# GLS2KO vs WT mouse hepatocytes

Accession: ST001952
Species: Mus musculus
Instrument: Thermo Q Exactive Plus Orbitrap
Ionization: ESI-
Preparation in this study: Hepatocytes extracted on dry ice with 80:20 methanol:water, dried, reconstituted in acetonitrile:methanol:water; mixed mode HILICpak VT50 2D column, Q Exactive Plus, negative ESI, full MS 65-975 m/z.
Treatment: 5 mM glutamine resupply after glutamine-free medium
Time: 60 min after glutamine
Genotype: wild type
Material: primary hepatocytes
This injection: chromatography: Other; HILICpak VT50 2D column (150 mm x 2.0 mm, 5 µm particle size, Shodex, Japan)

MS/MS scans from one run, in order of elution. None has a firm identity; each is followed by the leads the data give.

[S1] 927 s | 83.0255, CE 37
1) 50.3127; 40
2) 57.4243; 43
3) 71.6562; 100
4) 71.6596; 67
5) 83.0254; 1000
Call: Ion formula C3H3N2O-; adduct and structure open. This scan alone may not settle the call.

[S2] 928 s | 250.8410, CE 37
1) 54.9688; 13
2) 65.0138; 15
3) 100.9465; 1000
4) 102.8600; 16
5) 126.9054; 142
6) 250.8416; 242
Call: Reads as inorganic or metal-containing ion. Estimated probability 0.65.

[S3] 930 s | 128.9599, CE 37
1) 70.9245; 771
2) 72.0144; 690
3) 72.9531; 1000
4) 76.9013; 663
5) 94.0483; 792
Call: Reads as inorganic or metal-containing ion. Estimated probability 0.65.
